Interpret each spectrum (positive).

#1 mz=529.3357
strong (above 25% of base peak)	189.112 [C9H17O4+] 125.096 107.085 [C8H11+] 97.101 [C7H13+] 55.055 [C4H7+]
weak (below 25%)	171.102 [C9H15O3+] 153.091 [C9H13O2+] 143.107 [C8H15O2+] 95.085 [C7H11+] 83.086 [C6H11+] 81.070 [C6H9+] 79.054 [C6H7+] 69.070 [C5H9+] 67.055 [C5H7+]
Identity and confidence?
Tentative composition C28H49O9+. This ion alone may not settle the call. Eluted at 323 s.

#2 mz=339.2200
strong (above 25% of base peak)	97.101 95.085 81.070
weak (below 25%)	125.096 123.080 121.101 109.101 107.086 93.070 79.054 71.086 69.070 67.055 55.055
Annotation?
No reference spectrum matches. No confident formula. Small ions: 109.101 C8H13+, 107.086 C8H11+, 97.101 C7H13+, 95.085 C7H11+, 93.070 C7H9+, 81.070 C6H9+, 79.054 C6H7+, 71.086 C5H11+, 69.070 C5H9+, 67.055 C5H7+, 55.055 C4H7+. Eluted at 330 s.

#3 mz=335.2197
strong (above 25% of base peak)	335.219 [precursor]
weak (below 25%)	317.211 149.096 [C10H13O+ loss of C8H19NaO3] 125.096 123.080 119.086 [C9H11+] 109.065 [C7H9O+] 107.085 [C8H11+] 99.080 [C6H11O+] 95.085 [C7H11+] 93.070 [C7H9+] 85.065 [C5H9O+] 81.070 [C6H9+] 71.086 [C5H11+]
Identity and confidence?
Tentative composition C18H32NaO4+. Eluted at 331 s.

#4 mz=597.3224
strong (above 25% of base peak)	597.322 [precursor] 409.219 [C20H34NaO7+ loss of C9H16O4] 227.128 [C12H19O4+] 211.094 [C9H16NaO4+] 125.096 97.101 [C7H13+]
weak (below 25%)	437.214 [C21H34NaO8+ loss of C8H16O3] 189.112 [C9H17O4+] 183.099 [C8H16NaO3+] 107.085 [C8H11+] 83.086 [C6H11+] 79.054 [C6H7+] 67.055 [C5H7+] 55.055 [C4H7+]
Identity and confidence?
Tentative composition C29H50NaO11+. Eluted at 328 s.

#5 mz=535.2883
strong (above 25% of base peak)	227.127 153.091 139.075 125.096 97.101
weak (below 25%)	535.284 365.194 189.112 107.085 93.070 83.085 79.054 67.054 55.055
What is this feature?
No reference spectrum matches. Candidate ion formulas, none certain: C29H43O9+ 0.74. If C29H43O9+: peaks explained: 227.127 C12H19O4+, 189.112 C9H17O4+, 153.091 C9H13O2+, 139.075 C8H11O2+, 107.085 C8H11+, 97.101 C7H13+, 93.070 C7H9+, 83.085 C6H11+, 79.054 C6H7+, 67.054 C5H7+, 55.055 C4H7+. Eluted at 323 s.

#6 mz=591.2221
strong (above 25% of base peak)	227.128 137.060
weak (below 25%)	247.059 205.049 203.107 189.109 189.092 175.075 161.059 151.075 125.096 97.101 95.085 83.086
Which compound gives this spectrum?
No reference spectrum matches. No confident formula. Small ions: 151.075 C9H11O2+, 97.101 C7H13+, 95.085 C7H11+, 83.086 C6H11+. Eluted at 334 s.

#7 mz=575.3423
strong (above 25% of base peak)	387.237 [C20H35O7+ loss of C9H16O4] 369.227 [C20H33O6+] 227.128 [C12H19O4+] 189.112 [C9H17O4+] 125.096 97.101 [C7H13+]
weak (below 25%)	415.233 [C21H35O8+ loss of C8H16O3] 245.138 [C12H21O5+] 171.101 [C9H15O3+] 153.091 [C9H13O2+] 107.085 [C8H11+] 83.086 [C6H11+] 67.055 [C5H7+] 55.055 [C4H7+]
Annotation?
Tentative composition C29H51O11+. Eluted at 329 s.

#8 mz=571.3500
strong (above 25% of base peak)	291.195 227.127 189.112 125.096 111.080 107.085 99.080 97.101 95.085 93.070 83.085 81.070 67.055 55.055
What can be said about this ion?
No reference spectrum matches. Candidate ion formulas, none certain: C29H52N2O7P+ 0.25. Small ions: 111.080 C7H11O+, 107.085 C8H11+, 99.080 C6H11O+, 97.101 C7H13+, 95.085 C7H11+, 93.070 C7H9+, 83.085 C6H11+, 81.070 C6H9+, 67.055 C5H7+, 55.055 C4H7+. Eluted at 332 s.

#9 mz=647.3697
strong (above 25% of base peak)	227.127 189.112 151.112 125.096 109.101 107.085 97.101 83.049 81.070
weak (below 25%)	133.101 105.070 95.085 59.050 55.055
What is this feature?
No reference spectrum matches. Candidate ion formulas, none certain: C36H56O8P+ 0.52. The first would be C36H55O8P as [M+H]+. If C36H56O8P+: assigned ions: 227.127 C12H19O4+, 189.112 C9H17O4+, 151.112 C10H15O+, 133.101 C10H13+, 109.101 C8H13+, 107.085 C8H11+, 105.070 C8H9+, 97.101 C7H13+, 95.085 C7H11+, 83.049 C5H7O+, 81.070 C6H9+, 59.050 C3H7O+, 55.055 C4H7+. Eluted at 324 s.

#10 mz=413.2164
strong (above 25% of base peak)	413.217 [precursor] 227.128 [C12H19O4+ loss of C9H14O4] 189.112 [C9H17O4+] 125.096 123.080 97.101 [C7H13+] 95.085 [C7H11+] 81.070 [C6H9+] 79.054 [C6H7+]
weak (below 25%)	187.096 [C9H15O4+] 141.091 [C8H13O2+] 107.085 [C8H11+] 105.070 [C8H9+] 83.086 [C6H11+]
What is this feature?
C21H33O8+; most likely C21H32O8 as [M+H]+. No structure assigned. This scan alone may not settle the call. Eluted at 327 s.

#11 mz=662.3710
strong (above 25% of base peak)	245.138 [C12H21O5+] 227.128 [C12H19O4+] 213.112 [C11H17O4+] 189.112 [C9H17O4+] 125.096 83.086 [C6H11+]
weak (below 25%)	457.245 401.216 [C20H33O8+] 175.096 [C8H15O4+] 163.111 [C11H15O+] 121.101 111.080 [C7H11O+] 107.085 [C8H11+] 97.101 [C7H13+]
Identity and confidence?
Tentative composition C32H56NO13+. Eluted at 323 s.

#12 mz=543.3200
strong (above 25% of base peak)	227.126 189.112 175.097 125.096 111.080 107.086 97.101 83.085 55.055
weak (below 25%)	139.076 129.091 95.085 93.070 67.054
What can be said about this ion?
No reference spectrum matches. Candidate ion formulas, none certain: C34H43N2O4+ 0.33. Small ions: 139.076 C8H11O2+, 129.091 C7H13O2+, 111.080 C7H11O+, 107.086 C8H11+, 97.101 C7H13+, 95.085 C7H11+, 93.070 C7H9+, 83.085 C6H11+, 67.054 C5H7+, 55.055 C4H7+. Eluted at 325 s.

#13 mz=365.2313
strong (above 25% of base peak)	365.231 [precursor] 273.184
weak (below 25%)	291.195 [C18H27O3+ loss of C3H6O2] 193.122 [C12H17O2+ loss of C9H16O3] 149.096 [C10H13O+] 135.080 125.096 123.080 107.085 [C8H11+] 99.080 [C6H11O+] 95.086 [C7H11+] 93.070 [C7H9+] 81.070 [C6H9+] 67.055 [C5H7+]
Annotation?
Ion formula C21H33O5+; adduct and structure open. Eluted at 326 s.

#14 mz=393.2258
strong (above 25% of base peak)	393.223 [precursor]
weak (below 25%)	163.112 [C11H15O+] 149.096 [C10H13O+] 133.101 [C10H13+] 125.096 123.080 119.086 [C9H11+] 109.101 [C8H13+] 109.065 [C7H9O+] 107.085 [C8H11+] 99.044 [C5H7O2+] 95.085 [C7H11+] 93.070 [C7H9+] 81.070 [C6H9+]
What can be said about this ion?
C20H34NaO6+; most likely C20H34O6 as [M+Na]+. No structure assigned. Eluted at 329 s.

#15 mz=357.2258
strong (above 25% of base peak)	357.230 [precursor] 189.112 [C9H17O4+ loss of C10H16O2] 125.096 113.096 [C7H13O+] 107.085 [C8H11+] 97.101 [C7H13+] 95.085 [C7H11+] 85.101 [C6H13+] 83.086 [C6H11+] 55.055 [C4H7+]
weak (below 25%)	109.101 [C8H13+] 81.070 [C6H9+] 67.054 [C5H7+] 57.070 [C4H9+]
What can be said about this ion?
C19H33O6+; most likely C19H32O6 as [M+H]+. No structure assigned. Eluted at 329 s.

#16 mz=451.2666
strong (above 25% of base peak)	451.270 [precursor] 127.111 [C8H15O+] 125.096 107.085 [C8H11+] 99.044 [C5H7O2+] 95.086 [C7H11+] 81.070 [C6H9+]
weak (below 25%)	163.112 [C11H15O+] 161.096 [C11H13O+] 133.101 [C10H13+] 109.101 [C8H13+] 109.065 [C7H9O+] 97.101 [C7H13+] 93.070 [C7H9+]
Which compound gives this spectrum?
Tentative composition C25H39O7+. This scan alone may not settle the call. Eluted at 324 s.

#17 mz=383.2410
strong (above 25% of base peak)	383.244 [precursor] 291.194 [C18H27O3+ loss of C3H8O3] 125.096 123.081 111.080 [C7H11O+] 109.101 [C8H13+] 107.085 [C8H11+] 97.101 [C7H13+] 95.086 [C7H11+] 93.070 [C7H9+] 83.086 [C6H11+] 81.070 [C6H9+] 71.086 [C5H11+] 67.054 [C5H7+]
Which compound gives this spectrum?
Tentative composition C21H35O6+. Eluted at 333 s.

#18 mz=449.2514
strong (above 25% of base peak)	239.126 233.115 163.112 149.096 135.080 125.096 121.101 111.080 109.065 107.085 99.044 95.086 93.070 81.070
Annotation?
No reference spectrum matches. No confident formula. Small ions: 163.112 C11H15O+, 149.096 C10H13O+, 111.080 C7H11O+, 109.065 C7H9O+, 107.085 C8H11+, 99.044 C5H7O2+, 95.086 C7H11+, 93.070 C7H9+, 81.070 C6H9+. Eluted at 330 s.

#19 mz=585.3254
strong (above 25% of base peak)	227.128 [C12H19O4+] 189.112 [C9H17O4+] 125.096 97.101 [C7H13+] 83.086 [C6H11+]
weak (below 25%)	397.222 [C21H33O7+ loss of C9H16O4] 245.138 [C12H21O5+] 171.101 [C9H15O3+] 153.091 [C9H13O2+] 135.080 107.085 [C8H11+] 79.054 [C6H7+] 67.055 [C5H7+] 55.055 [C4H7+]
Annotation?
Tentative composition C30H49O11+. Eluted at 334 s.

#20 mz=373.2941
strong (above 25% of base peak)	175.097 [C8H15O4+ loss of C13H26O] 125.096 111.080 [C7H11O+] 109.101 [C8H13+] 107.085 [C8H11+] 97.101 [C7H13+] 95.085 [C7H11+] 93.070 [C7H9+] 83.086 [C6H11+] 81.070 [C6H9+] 69.070 [C5H9+] 67.054 [C5H7+] 55.055 [C4H7+]
weak (below 25%)	119.085 [C9H11+]
Identity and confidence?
Tentatively the lipid MG 18:1;O (C21H40O5, [M+H]+). Eluted at 329 s.

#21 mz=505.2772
strong (above 25% of base peak)	505.272 [precursor] 317.172 [C17H26NaO4+ loss of C9H16O4] 149.096 [C10H13O+] 125.096
weak (below 25%)	163.112 [C11H15O+] 145.101 [C11H13+] 127.112 [C8H15O+] 109.101 [C8H13+] 109.065 [C7H9O+] 107.086 [C8H11+] 105.070 [C8H9+] 95.085 [C7H11+] 93.070 [C7H9+] 71.049 [C4H7O+]
Identity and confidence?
C26H42NaO8+; most likely C26H42O8 as [M+Na]+. No structure assigned. This scan alone may not settle the call. Eluted at 327 s.

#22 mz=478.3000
strong (above 25% of base peak)	273.169 [C14H25O5+] 245.138 [C12H21O5+] 227.128 [C12H19O4+] 189.112 [C9H17O4+] 163.111 [C11H15O+] 125.096 109.101 [C8H13+] 107.086 [C8H11+] 97.101 [C7H13+] 95.086 [C7H11+]
weak (below 25%)	443.265 [C23H39O8+ loss of H2O + NH3] 217.142 123.080 119.085 [C9H11+]
Best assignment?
C23H44NO9+; most likely C23H40O9 as [M+NH4]+. No structure assigned. Eluted at 331 s.

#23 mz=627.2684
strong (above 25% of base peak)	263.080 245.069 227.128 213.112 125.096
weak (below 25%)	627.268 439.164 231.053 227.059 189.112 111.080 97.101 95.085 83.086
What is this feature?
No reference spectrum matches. No confident formula. Small ions: 111.080 C7H11O+, 97.101 C7H13+, 95.085 C7H11+, 83.086 C6H11+. Eluted at 324 s.

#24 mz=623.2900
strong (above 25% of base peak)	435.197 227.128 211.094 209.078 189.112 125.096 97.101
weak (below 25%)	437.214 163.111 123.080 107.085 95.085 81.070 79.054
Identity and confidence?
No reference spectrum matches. No confident formula. Small ions: 107.085 C8H11+, 97.101 C7H13+, 95.085 C7H11+, 81.070 C6H9+, 79.054 C6H7+. Eluted at 326 s.

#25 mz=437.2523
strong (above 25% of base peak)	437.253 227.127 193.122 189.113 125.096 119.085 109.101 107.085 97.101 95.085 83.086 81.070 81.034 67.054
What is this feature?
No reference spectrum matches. Candidate ion formulas, none certain: C24H37O7+ 0.88. The first would be C24H36O7 as [M+H]+. If C24H37O7+: fragment formulas: 227.127 C12H19O4+, 193.122 C12H17O2+, 189.113 C9H17O4+, 119.085 C9H11+, 109.101 C8H13+, 107.085 C8H11+, 97.101 C7H13+, 95.085 C7H11+, 83.086 C6H11+, 81.070 C6H9+, 81.034 C5H5O+, 67.054 C5H7+. Eluted at 330 s.

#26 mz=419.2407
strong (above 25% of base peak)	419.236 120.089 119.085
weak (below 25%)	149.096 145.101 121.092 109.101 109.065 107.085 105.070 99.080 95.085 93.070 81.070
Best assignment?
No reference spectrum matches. No confident formula. Small ions: 149.096 C10H13O+, 145.101 C11H13+, 119.085 C9H11+, 109.101 C8H13+, 109.065 C7H9O+, 107.085 C8H11+, 105.070 C8H9+, 99.080 C6H11O+, 95.085 C7H11+, 93.070 C7H9+, 81.070 C6H9+. Eluted at 333 s.

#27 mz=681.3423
strong (above 25% of base peak)	681.345 [precursor] 493.238 267.120 [C12H20NaO5+] 227.128 [C12H19O4+] 211.094 [C9H16NaO4+] 125.096
weak (below 25%)	437.215 [C21H34NaO8+] 189.112 [C9H17O4+] 121.101 107.085 [C8H11+] 97.101 [C7H13+] 83.086 [C6H11+] 81.070 [C6H9+] 55.055 [C4H7+]
Identity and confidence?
Tentative composition C33H54NaO13+. This ion alone may not settle the call. Eluted at 334 s.

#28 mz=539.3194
strong (above 25% of base peak)	227.128 [C12H19O4+] 189.112 [C9H17O4+] 153.091 [C9H13O2+] 125.096 107.085 [C8H11+] 97.101 [C7H13+]
weak (below 25%)	539.321 [precursor] 171.101 [C9H15O3+] 135.080 83.086 [C6H11+] 81.070 [C6H9+] 79.054 [C6H7+] 67.055 [C5H7+] 55.055 [C4H7+]
Annotation?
Tentative composition C29H47O9+. This ion alone may not settle the call. Eluted at 328 s.

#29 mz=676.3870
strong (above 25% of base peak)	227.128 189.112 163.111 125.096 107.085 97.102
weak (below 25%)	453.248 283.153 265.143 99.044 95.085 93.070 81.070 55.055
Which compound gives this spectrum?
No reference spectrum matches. Candidate ion formulas, none certain: C33H58NO13+ 0.22. Small ions: 163.111 C11H15O+, 107.085 C8H11+, 99.044 C5H7O2+, 97.102 C7H13+, 95.085 C7H11+, 93.070 C7H9+, 81.070 C6H9+, 55.055 C4H7+. Eluted at 326 s.

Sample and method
Source: Homo sapiens
Instrument: Q Exactive
Sample: treatment: sleep restriction/sleep loss; time: visit 1; method: C18 reverse phase, positive mode, Q Exactive; extract: ethanol-water (9:1); material: stool
Project: ONR Primary - Stool
